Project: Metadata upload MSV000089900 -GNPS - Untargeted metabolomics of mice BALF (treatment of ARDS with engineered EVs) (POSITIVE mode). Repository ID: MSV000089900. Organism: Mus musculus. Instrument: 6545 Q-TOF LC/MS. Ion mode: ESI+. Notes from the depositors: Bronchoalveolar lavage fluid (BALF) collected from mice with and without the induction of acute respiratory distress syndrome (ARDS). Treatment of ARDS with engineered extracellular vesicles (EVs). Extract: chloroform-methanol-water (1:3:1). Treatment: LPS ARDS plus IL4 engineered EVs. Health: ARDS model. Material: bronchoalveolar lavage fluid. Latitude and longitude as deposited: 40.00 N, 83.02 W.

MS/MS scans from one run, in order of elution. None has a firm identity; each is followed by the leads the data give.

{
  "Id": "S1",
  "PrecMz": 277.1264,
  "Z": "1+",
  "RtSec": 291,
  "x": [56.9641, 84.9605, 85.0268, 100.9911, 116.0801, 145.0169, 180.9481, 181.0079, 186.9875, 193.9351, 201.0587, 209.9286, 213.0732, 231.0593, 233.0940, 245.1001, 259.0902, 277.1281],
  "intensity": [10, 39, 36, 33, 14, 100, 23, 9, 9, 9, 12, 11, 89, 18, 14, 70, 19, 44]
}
Neutral losses: CH4O to 245.1001.

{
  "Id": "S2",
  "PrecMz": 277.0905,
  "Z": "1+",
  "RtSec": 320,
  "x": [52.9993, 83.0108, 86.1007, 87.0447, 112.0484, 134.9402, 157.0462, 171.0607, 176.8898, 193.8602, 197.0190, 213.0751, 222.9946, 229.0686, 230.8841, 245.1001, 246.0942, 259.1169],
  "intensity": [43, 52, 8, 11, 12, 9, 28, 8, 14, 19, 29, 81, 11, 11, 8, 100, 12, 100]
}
Neutral losses: CH2O2 + H2O to 213.0751.

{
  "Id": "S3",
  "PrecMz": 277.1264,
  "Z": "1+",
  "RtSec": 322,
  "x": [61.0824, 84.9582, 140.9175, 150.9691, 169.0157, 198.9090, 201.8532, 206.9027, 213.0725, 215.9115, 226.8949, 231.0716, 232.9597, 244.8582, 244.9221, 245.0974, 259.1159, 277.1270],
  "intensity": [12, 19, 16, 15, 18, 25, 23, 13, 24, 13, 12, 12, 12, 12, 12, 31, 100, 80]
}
Neutral losses: H2O to 259.1159, CH4O to 245.0974.

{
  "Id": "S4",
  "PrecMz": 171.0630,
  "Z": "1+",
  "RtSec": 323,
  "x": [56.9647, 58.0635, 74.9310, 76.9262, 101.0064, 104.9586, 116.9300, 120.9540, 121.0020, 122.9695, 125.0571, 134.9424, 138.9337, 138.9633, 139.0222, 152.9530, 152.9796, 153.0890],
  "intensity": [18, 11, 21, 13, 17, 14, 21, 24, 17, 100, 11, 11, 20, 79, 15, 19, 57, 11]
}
Likely inorganic or metal-containing ion.

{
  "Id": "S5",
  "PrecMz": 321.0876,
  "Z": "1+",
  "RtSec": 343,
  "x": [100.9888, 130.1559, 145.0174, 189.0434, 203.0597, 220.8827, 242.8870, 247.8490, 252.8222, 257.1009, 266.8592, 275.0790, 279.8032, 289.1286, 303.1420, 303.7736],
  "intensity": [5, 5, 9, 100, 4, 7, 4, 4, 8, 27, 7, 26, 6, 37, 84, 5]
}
Neutral losses: CH2O2 to 275.0790, C5H8O4 to 189.0434.

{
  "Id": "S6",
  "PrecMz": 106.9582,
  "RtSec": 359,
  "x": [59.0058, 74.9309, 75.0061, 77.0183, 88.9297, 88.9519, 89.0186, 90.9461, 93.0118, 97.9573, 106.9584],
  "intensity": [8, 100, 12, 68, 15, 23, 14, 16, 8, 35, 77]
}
Neutral losses: CH4O to 74.9309.

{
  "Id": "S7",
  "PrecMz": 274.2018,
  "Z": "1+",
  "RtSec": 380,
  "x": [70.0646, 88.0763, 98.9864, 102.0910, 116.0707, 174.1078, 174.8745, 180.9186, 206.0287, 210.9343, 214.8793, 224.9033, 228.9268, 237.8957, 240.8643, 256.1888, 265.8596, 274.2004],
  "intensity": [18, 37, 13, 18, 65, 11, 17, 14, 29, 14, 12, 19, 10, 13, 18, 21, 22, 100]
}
Best ion formula, uncertain: C14H28NO4+.

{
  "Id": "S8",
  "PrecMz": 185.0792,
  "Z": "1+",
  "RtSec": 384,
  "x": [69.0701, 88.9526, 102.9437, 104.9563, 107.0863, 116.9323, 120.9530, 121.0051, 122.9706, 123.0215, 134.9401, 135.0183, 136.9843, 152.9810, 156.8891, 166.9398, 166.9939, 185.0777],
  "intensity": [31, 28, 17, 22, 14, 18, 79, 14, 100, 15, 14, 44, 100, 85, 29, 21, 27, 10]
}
Not annotated.

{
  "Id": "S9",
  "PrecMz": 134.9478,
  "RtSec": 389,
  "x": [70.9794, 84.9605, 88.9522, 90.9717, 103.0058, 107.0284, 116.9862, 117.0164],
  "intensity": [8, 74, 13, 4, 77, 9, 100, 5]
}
Likely inorganic or metal-containing ion.

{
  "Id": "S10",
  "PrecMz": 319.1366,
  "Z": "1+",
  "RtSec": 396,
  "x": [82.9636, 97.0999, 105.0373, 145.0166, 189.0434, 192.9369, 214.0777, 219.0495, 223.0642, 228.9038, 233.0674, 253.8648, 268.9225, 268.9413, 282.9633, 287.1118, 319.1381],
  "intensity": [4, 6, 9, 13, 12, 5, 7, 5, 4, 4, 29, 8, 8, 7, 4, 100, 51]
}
Neutral losses: CH4O to 287.1118.

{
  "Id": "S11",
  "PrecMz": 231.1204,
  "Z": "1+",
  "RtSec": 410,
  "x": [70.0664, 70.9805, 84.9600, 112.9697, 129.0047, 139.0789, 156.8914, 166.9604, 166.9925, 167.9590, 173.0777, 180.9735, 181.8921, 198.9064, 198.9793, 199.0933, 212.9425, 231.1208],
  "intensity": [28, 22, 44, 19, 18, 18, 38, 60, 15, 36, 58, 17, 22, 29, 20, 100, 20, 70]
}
Neutral losses: CH4O to 199.0933.

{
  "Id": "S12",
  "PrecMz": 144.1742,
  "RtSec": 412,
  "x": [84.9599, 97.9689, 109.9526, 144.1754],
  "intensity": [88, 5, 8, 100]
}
Best ion formula, uncertain: C9H22N+. A better scan would help confirm this.

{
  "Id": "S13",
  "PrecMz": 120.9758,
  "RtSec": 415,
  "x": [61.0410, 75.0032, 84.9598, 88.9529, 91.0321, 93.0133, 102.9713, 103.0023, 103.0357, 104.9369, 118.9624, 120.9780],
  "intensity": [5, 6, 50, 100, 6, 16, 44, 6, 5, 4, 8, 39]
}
Likely inorganic or metal-containing ion.

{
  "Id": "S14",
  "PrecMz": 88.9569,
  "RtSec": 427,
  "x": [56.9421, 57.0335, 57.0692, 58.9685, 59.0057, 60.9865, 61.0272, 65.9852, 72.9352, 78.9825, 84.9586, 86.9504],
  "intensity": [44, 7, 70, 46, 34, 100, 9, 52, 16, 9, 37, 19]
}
Likely inorganic or metal-containing ion.

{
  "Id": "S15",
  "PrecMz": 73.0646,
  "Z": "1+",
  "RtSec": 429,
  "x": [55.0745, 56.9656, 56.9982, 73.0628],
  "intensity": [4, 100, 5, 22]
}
Best ion formula, uncertain: C4H9O+.
